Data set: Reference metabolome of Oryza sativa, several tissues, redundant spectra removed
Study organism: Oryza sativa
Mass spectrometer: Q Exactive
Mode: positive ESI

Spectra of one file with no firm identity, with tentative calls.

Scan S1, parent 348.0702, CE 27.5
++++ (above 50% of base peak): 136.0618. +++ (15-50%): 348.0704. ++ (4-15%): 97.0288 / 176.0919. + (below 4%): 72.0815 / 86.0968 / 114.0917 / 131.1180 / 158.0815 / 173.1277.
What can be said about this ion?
Likely adenosine 5'-monophosphate, Nc1ncnc2c1ncn2C1OC(COP(=O)(O)O)C(O)C1O (C10H14N5O7P, [M+H]+).
Ranked candidates for C10H14N5O7P [M+H]+: 0.77 adenosine 5'-monophosphate, Nc1ncnc2c1ncn2C1OC(COP(=O)(O)O)C(O)C1O | 0.04 2'-Adenylic acid, Nc1ncnc2c1ncn2C1OC(CO)C(O)C1OP(=O)(O)O | 0.19 not listed
Fragment ions: 97.0288 = C5H5O2+ | 136.0618 = C5H6N5+ protonated adenine | 176.0919 = C7H14NO4+ (loss of C3HN4O3P) | 348.0704 = C10H15N5O7P+ (precursor)

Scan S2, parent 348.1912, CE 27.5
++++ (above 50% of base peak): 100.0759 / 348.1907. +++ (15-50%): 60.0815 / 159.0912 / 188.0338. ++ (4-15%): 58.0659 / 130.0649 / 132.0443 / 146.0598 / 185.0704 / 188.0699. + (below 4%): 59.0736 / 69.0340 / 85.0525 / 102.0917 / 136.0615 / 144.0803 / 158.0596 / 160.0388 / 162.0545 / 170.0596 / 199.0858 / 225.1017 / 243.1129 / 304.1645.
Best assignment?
Likely formula C18H26N3O4 ([M]+, ion C18H26N3O4+).
Ranked candidates for C18H26N3O4 [M]+: 0.13 C[N+](C)(C)CC(O)CC(=O)NC(Cc1c[nH]c2ccccc12)C(=O)O (in silico) | 0.87 not listed
Fragment ions: 58.0659 = C3H8N+ | 60.0815 = C3H10N+ | 100.0759 = C5H10NO+ | 130.0649 = C9H8N+ | 132.0443 = C8H6NO+ | 144.0803 = C10H10N+ | 146.0598 = C9H8NO+ | 159.0912 = C10H11N2+ (loss of C8H15NO4) | 162.0545 = C9H8NO2+ (loss of C9H18N2O2) | 185.0704 = C11H9N2O+ (loss of C7H17NO3) | 188.0338 = C10H6NO3+ (loss of C8H20N2O) | 188.0699 = C11H10NO2+ (loss of C7H16N2O2) | 348.1907 = C18H26N3O4+ (precursor)

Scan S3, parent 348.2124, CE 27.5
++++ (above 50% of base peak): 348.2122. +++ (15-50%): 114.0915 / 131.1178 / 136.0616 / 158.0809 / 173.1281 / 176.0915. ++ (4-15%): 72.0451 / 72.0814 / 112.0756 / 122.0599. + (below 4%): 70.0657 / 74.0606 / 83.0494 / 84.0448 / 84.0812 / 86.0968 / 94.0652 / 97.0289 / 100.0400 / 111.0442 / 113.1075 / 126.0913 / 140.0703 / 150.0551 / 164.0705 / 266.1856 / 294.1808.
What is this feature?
Fragments with one fitting formula: 136.0616 C5H6N5+, 131.1178 C6H15N2O+, 122.0599 C7H8NO+, 114.0915 C6H12NO+, 113.1075 C6H13N2+, 112.0756 C6H10NO+, 111.0442 C6H7O2+, 94.0652 C6H8N+, 72.0814 C4H10N+, 72.0451 C3H6NO+, 70.0657 C4H8N+. Possible markers: 136.0616 (protonated adenine). Candidate ion formulas, none certain: C15H30N3O6+ (score 0.48, explains 91%).
